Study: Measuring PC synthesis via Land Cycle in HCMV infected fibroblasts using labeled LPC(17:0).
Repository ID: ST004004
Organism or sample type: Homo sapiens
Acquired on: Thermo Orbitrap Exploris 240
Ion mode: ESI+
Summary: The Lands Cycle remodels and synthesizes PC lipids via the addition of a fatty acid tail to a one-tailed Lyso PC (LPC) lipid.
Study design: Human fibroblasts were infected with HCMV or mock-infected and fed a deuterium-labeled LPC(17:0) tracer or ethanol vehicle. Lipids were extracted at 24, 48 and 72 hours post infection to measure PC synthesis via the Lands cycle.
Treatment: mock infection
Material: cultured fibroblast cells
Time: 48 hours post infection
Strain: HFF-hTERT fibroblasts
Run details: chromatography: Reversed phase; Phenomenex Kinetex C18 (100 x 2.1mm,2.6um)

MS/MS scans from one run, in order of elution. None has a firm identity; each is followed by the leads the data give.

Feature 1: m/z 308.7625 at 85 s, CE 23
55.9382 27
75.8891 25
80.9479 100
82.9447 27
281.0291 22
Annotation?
Likely inorganic or metal-containing ion.

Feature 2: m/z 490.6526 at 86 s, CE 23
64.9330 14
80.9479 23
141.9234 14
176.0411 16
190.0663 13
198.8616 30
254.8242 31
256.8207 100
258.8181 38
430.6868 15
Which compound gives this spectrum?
Likely inorganic or metal-containing ion.

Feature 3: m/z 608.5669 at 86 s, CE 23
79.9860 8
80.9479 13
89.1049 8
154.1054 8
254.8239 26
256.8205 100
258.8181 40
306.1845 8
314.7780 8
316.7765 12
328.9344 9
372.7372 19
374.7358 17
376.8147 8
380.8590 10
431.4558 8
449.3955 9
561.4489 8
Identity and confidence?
Likely inorganic or metal-containing ion.

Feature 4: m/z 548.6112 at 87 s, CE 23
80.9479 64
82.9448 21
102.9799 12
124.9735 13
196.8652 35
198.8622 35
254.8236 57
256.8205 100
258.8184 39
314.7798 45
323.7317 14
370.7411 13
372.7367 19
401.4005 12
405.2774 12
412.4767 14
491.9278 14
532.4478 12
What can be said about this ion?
Likely inorganic or metal-containing ion.

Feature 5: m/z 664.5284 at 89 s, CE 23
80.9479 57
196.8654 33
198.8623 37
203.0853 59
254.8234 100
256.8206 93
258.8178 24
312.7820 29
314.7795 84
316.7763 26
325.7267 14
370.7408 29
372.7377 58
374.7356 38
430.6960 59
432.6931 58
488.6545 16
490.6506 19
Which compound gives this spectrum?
Likely inorganic or metal-containing ion.

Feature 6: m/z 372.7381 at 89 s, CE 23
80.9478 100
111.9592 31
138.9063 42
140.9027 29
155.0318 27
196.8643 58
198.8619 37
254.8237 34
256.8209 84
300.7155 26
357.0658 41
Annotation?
Likely inorganic or metal-containing ion.

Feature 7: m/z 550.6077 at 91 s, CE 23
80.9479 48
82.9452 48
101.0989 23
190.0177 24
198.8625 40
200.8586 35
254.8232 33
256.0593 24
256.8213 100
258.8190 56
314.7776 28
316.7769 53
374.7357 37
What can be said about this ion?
Likely inorganic or metal-containing ion.

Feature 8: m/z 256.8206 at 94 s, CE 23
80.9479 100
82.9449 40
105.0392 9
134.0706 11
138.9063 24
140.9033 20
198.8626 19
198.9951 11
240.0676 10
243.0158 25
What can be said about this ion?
Likely inorganic or metal-containing ion. The spectrum may be mixed.

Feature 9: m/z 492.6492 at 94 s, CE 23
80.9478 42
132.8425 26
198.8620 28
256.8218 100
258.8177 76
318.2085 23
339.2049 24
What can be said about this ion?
Likely inorganic or metal-containing ion.

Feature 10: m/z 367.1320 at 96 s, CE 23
90.0550 18 C3H8NO2+
101.0018 17
160.0428 100 C6H10NO2S+ from *C1NC(C(=O)O)C(C)(C)S1
186.0575 34 C8H12NO2S+
208.0962 19 C11H14NO3+ from *C(NC(=O)Cc1ccccc1)C(=O)OC
334.9555 31
335.1053 36 C16H19N2O4S+ (loss of CH4O)
367.1332 68 precursor
What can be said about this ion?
[M+H]+ of C17H22N2O5S, probably COC(=O)C(NC(=O)Cc1ccccc1)C1NC(C(=O)O)C(C)(C)S1. Class: Carboxylic acids and derivatives.
Structure candidates for C17H22N2O5S [M+H]+, most likely first: COC(=O)C(NC(=O)Cc1ccccc1)C1NC(C(=O)O)C(C)(C)S1 (0.73); something else (0.27)

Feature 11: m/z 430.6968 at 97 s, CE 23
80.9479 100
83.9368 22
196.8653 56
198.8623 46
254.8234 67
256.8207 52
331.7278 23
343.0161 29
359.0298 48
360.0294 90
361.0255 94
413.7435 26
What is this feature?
Likely inorganic or metal-containing ion.

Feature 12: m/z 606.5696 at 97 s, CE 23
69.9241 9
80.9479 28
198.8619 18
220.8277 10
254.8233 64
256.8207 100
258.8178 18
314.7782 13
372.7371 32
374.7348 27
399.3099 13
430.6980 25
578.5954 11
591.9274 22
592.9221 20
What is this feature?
Likely inorganic or metal-containing ion.

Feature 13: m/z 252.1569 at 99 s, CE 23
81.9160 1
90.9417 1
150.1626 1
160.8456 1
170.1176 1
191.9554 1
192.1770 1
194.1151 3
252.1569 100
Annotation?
Best ion formula, uncertain: C12H23NNaO3+.

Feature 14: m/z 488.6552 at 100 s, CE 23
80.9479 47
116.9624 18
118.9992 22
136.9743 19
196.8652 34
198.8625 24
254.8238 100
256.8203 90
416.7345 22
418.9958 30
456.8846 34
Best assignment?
Likely inorganic or metal-containing ion. The spectrum may be mixed.

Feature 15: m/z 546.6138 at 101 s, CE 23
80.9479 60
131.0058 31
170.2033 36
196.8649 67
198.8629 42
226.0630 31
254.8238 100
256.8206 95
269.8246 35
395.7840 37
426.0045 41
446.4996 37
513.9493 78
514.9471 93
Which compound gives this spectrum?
Likely inorganic or metal-containing ion.

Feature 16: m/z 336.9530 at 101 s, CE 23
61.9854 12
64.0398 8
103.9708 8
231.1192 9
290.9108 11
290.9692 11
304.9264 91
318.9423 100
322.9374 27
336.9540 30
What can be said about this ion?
Likely inorganic or metal-containing ion.

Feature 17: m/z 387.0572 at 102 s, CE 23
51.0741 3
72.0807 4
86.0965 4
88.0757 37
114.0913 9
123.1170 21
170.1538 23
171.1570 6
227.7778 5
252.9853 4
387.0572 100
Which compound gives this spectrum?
Not annotated.

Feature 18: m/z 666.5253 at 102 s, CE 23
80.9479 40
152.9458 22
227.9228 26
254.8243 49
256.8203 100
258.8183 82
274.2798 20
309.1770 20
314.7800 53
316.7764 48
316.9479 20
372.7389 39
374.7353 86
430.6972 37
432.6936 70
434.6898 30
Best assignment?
Likely inorganic or metal-containing ion.

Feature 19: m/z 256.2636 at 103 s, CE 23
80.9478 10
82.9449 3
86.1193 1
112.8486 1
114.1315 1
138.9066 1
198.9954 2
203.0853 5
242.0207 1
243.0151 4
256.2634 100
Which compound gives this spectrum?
Best ion formula, uncertain: C16H34NO+. This scan alone may not settle the call.

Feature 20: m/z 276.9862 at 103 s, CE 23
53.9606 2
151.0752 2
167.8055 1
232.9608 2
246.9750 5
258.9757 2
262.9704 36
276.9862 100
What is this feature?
Likely inorganic or metal-containing ion.

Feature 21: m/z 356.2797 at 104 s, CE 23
58.0651 5 C3H8N+
123.1168 1 C9H15+
140.1434 2 C9H18N+
356.2795 100 precursor
Best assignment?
Likely formula C20H37NO4 ([M+H]+, ion C20H38NO4+).

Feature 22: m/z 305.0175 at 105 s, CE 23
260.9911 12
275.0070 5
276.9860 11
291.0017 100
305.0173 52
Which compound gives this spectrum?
Likely metal adduct ion.

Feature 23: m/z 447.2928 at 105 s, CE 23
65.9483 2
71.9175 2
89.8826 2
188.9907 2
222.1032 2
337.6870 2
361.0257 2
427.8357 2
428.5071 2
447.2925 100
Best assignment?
Ion formula C21H44NaO8+; adduct and structure open. Another ion of the same compound would help confirm this.

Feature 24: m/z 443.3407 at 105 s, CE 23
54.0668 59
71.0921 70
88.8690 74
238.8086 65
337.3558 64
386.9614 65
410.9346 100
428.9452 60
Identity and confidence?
Best ion formula, uncertain: C21H48NO8+. The selected precursor is its M+1 isotope peak.

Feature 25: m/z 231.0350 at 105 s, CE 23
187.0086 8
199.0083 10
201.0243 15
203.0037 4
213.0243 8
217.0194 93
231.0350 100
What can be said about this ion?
Likely metal adduct ion.
